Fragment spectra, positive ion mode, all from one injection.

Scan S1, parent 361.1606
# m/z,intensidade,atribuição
361.161,100,precursor
343.191,2,
343.152,4,C18H24NaO5+
325.179,2,
321.130,60,C15H22NaO6+
320.146,3,
315.157,2,
301.031,13,
273.076,2,
265.054,1,
259.021,5,
258.064,1,
221.115,1,
203.143,2,
193.122,2,
183.101,1,
180.039,2,
178.041,1,
148.075,2,
145.101,2,
130.065,4,
123.044,2,
107.085,1,
95.049,2,
86.096,1,
Result: The ion is C18H26NaO6+. A better scan would help confirm this. tR 3.3 min.

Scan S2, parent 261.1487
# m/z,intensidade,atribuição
261.149,12,precursor
243.064,8,
233.080,2,
221.080,12,
219.065,3,
217.085,5,C13H13O3+
216.017,13,
215.069,3,
205.085,7,C12H13O3+
198.007,4,
186.058,2,
183.101,3,
177.091,6,C11H13O2+
165.090,10,C10H13O2+
151.039,6,C8H7O3+
146.073,4,
137.023,4,C7H5O3+
123.117,31,C9H15+
122.054,10,
121.060,3,
120.057,100,C8H8O+•
95.085,3,
81.070,11,C6H9+
80.026,15,C5H4O+•
63.000,3,
Result: Ion formula probably C16H21O3+. A better scan would help confirm this. tR 3.3 min.

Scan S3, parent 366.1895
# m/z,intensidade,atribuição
348.178,3,
253.115,4,
235.105,8,
211.115,3,
210.112,36,C11H16NO3+
196.096,7,C10H14NO3+
185.100,6,
184.096,100,C9H14NO3+
183.101,62,C10H15O3+
173.128,4,
169.083,3,
168.102,5,C9H14NO2+
168.065,4,
167.070,6,C9H11O3+
166.086,3,
165.091,5,C10H13O2+
154.049,34,C7H8NO3+
151.072,19,
140.031,7,
139.074,11,
125.059,4,C7H9O2+
123.044,2,
120.080,2,
111.044,3,
86.096,3,
Result: Ion formula probably C19H28NO6+. A better scan would help confirm this. tR 3.3 min.

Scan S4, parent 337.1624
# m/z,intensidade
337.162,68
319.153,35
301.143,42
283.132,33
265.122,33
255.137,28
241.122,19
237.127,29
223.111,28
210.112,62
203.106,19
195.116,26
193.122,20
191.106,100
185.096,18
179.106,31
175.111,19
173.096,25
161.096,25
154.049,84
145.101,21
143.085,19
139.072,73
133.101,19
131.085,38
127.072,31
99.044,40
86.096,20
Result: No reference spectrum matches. Formula: undetermined. Losses from the precursor: H2O to 319.153, 2 H2O to 301.143, 3 H2O to 283.132, C6H10O5 to 175.111. Low-mass fragments fit 145.101 C11H13+, 143.085 C11H11+, 133.101 C10H13+, 131.085 C10H11+, 99.044 C5H7O2+, 86.096 C5H12N+. tR 3.3 min.

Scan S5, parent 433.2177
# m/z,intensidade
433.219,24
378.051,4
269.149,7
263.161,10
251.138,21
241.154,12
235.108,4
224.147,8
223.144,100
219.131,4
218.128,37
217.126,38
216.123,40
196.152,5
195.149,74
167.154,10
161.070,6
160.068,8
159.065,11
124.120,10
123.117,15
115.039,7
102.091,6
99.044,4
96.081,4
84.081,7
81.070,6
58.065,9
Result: Ion formula probably C22H34NaO7+. A better scan would help confirm this. tR 3.3 min.

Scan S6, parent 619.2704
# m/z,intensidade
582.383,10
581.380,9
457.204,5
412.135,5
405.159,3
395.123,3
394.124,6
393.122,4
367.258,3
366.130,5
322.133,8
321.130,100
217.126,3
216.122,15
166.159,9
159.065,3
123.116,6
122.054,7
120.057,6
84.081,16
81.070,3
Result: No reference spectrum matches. Formula: undetermined. Low-mass fragments fit 166.159 C11H20N+, 123.116 C9H15+, 84.081 C5H10N+. tR 3.3 min.

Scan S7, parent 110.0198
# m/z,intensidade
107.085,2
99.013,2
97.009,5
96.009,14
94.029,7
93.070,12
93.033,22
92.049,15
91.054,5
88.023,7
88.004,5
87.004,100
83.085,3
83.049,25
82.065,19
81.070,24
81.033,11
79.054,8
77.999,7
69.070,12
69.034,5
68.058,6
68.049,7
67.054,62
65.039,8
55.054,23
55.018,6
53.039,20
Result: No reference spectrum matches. Formula: undetermined. Low-mass fragments fit 65.039 C5H5+, 55.018 C3H3O+. tR 3.4 min.

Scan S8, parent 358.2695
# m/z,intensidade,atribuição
341.131,4,
341.065,5,
318.130,4,
313.065,2,
299.034,5,
279.049,2,
245.186,5,C12H25N2O3+
232.093,2,
228.179,2,
227.175,23,C12H23N2O2+
217.127,2,
216.123,4,C10H18NO4+
202.106,4,
201.089,4,
200.184,3,
199.180,51,C11H23N2O+
198.092,3,
159.064,3,
151.072,2,
151.038,4,C8H7O3+
143.094,3,
130.064,2,
123.116,5,C9H15+
116.070,3,
87.100,3,
86.096,100,C5H12N+
81.070,2,
69.070,2,
Result: Likely formula C18H35N3O4 ([M+H]+, ion C18H36N3O4+). tR 3.4 min.
Structure candidates for C18H35N3O4 [M+H]+, most likely first: Leu-leu-leu, CC(C)CC(N)C(=O)NC(CC(C)C)C(=O)NC(CC(C)C)C(=O)O, p=0.15 | Ile-Ile-Ile, CCC(C)C(N)C(=O)NC(C(=O)NC(C(=O)O)C(C)CC)C(C)CC, p=0.04 | not listed, p=0.81

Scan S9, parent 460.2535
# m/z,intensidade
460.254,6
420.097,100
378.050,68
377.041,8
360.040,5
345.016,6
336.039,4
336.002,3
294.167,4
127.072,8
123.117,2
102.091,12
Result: Ion formula probably C22H38NO9+. A better scan would help confirm this. Some main peaks are unassigned, so the spectrum may be mixed. tR 3.4 min.

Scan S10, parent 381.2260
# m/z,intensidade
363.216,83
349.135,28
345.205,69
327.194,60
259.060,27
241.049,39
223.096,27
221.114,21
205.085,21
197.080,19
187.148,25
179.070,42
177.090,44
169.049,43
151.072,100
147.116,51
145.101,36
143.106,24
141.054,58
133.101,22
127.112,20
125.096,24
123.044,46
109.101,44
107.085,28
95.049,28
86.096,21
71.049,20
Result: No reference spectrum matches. Formula: undetermined. Losses from the precursor: H2O to 363.216, 2 H2O to 345.205, 3 H2O to 327.194. Low-mass fragments fit 169.049 C8H9O4+, 147.116 C11H15+, 145.101 C11H13+, 143.106 C8H15O2+, 141.054 C7H9O3+, 133.101 C10H13+, 127.112 C8H15O+, 125.096 C8H13O+, 123.044 C7H7O2+, 109.101 C8H13+, 107.085 C8H11+, 95.049 C6H7O+, 86.096 C5H12N+, 71.049 C4H7O+. tR 3.4 min.

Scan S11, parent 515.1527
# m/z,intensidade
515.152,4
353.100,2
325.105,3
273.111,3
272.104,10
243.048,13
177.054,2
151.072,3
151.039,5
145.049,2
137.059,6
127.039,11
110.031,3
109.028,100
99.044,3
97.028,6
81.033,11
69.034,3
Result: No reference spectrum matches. Formula candidates: C25H24N4NaO7+, score 0.10. Low-mass fragments fit 127.039 C6H7O3+, 109.028 C6H5O2+, 97.028 C5H5O2+, 81.033 C5H5O+. tR 3.4 min.

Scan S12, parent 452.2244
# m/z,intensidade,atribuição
452.225,34,precursor
299.204,10,
298.200,100,C16H28NO4+
239.125,4,
167.162,2,
166.159,32,C11H20N+
163.072,4,
123.117,18,C9H15+
115.039,2,
110.096,4,C7H12N+
84.081,54,C5H10N+
Result: [M+Na]+ of C21H35NO8; best candidate, uncertain: COC(=O)CCC(=O)OCCN1C(C)(C)CC(OC(=O)CCC(=O)OC)CC1(C)C. tR 3.4 min.
Structure candidates for C21H35NO8 [M+Na]+, most likely first: COC(=O)CCC(=O)OCCN1C(C)(C)CC(OC(=O)CCC(=O)OC)CC1(C)C, p=0.52 | not listed, p=0.48

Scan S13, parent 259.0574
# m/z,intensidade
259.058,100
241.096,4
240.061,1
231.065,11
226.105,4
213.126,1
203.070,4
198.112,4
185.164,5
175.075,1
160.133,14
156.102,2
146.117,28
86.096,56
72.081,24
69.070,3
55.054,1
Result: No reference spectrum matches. Formula: undetermined. Low-mass fragments fit 72.081 C4H10N+. tR 3.4 min.

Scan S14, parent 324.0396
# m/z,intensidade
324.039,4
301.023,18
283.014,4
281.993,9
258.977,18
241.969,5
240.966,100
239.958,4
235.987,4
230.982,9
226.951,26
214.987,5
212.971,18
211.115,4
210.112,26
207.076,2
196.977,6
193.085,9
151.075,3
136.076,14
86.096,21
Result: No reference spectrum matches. Formula candidates: C12H16Cl2NO5+, score 0.19. Low-mass fragments fit 136.076 C8H10NO+, 86.096 C5H12N+. tR 3.4 min.

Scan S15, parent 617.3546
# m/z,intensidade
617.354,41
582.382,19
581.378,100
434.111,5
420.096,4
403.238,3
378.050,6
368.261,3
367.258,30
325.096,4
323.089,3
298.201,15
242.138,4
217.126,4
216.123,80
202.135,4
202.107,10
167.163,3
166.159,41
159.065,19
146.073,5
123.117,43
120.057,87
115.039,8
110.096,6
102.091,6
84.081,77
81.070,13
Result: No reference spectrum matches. Formula: undetermined. Losses from the precursor: HCl to 581.378. Low-mass fragments fit 166.159 C11H20N+, 159.065 C7H11O4+, 123.117 C9H15+, 115.039 C5H7O3+, 110.096 C7H12N+, 102.091 C5H12NO+, 84.081 C5H10N+, 81.070 C6H9+. tR 3.4 min.

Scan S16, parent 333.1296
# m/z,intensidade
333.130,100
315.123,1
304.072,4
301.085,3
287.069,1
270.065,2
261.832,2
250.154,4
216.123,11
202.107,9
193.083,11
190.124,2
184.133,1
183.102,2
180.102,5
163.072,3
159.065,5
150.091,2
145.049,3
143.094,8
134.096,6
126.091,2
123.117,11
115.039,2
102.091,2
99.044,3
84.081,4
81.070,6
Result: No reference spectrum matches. Formula: undetermined. Low-mass fragments fit 159.065 C7H11O4+, 150.091 C9H12NO+, 145.049 C6H9O4+, 126.091 C7H12NO+, 123.117 C9H15+, 115.039 C5H7O3+, 102.091 C5H12NO+, 99.044 C5H7O2+, 84.081 C5H10N+, 81.070 C6H9+. tR 3.4 min.

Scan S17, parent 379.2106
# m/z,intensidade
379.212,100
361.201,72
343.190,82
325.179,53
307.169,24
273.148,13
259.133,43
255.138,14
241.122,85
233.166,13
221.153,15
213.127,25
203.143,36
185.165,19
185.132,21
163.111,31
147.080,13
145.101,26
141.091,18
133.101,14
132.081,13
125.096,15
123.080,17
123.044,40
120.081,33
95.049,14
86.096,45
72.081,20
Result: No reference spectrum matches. Formula: undetermined. Losses from the precursor: H2O to 361.201, 2 H2O to 343.190, 3 H2O to 325.179. Low-mass fragments fit 163.111 C11H15O+, 145.101 C11H13+, 141.091 C8H13O2+, 133.101 C10H13+, 132.081 C9H10N+, 125.096 C8H13O+, 123.080 C8H11O+, 123.044 C7H7O2+, 120.081 C8H10N+, 95.049 C6H7O+, 86.096 C5H12N+, 72.081 C4H10N+. tR 3.4 min.

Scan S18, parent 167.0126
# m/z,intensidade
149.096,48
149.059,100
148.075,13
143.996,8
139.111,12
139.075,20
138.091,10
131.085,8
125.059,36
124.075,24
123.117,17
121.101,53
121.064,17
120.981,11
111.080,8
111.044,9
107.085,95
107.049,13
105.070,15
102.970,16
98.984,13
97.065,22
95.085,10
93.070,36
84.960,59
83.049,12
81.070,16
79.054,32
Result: Reads as inorganic or metal-containing ion. A better scan would help confirm this. tR 3.5 min.

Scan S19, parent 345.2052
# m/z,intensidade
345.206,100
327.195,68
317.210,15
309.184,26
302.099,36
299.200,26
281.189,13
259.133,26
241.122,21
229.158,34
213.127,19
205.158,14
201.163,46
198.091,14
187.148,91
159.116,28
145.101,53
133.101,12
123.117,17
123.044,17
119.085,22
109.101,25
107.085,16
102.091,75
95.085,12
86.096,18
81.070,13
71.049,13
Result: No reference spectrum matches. Formula: undetermined. Losses from the precursor: H2O to 327.195, CO to 317.210, 2 H2O to 309.184, CH2O2 to 299.200. Low-mass fragments fit 159.116 C12H15+, 145.101 C11H13+, 133.101 C10H13+, 123.117 C9H15+, 123.044 C7H7O2+, 119.085 C9H11+, 109.101 C8H13+, 107.085 C8H11+, 102.091 C5H12NO+, 95.085 C7H11+, 86.096 C5H12N+, 81.070 C6H9+, 71.049 C4H7O+. tR 3.5 min.

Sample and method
Organism: Alternaria
Acquired on: Q Exactive
Preparation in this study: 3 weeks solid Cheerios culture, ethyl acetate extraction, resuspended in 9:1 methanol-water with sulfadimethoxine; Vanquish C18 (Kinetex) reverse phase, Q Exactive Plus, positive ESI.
Material: fungal culture extract
Time: 3 weeks
Method: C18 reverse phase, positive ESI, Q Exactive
Extract: ethyl acetate
Project: Chemical and Genetic Fungal Diversity
Keywords: LCMS, ALTERNARIA
